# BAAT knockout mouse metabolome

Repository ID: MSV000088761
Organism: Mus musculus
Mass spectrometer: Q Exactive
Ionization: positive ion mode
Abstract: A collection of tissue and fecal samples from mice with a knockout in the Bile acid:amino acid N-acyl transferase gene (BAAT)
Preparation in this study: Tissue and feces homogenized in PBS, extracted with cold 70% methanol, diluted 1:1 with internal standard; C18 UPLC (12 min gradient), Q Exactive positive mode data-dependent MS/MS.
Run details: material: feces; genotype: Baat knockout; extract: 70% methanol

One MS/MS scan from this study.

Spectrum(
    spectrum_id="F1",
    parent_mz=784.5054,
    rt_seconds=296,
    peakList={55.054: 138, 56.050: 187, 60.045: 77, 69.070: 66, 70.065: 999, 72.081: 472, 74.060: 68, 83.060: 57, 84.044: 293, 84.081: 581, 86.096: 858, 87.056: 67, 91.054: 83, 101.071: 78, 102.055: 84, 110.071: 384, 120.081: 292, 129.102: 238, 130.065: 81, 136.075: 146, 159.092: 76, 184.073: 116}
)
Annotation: Low-mass fragments fit 130.065 C9H8N+, 110.071 C5H8N3+, 102.055 C4H8NO2+, 101.071 C4H9N2O+, 91.054 C7H7+, 87.056 C3H7N2O+, 86.096 C5H12N+, 84.081 C5H10N+, 84.044 C4H6NO+, 83.060 C4H7N2+, 74.060 C3H8NO+, 72.081 C4H10N+, 70.065 C4H8N+, 69.070 C5H9+, 60.045 C2H6NO+, 56.050 C3H6N+, 55.054 C4H7+. Possible markers: 110.071 (histidine immonium), 84.081 (lysine or pipecolate immonium), 84.044 (glutamate or glutamine fragment). No confident formula. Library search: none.
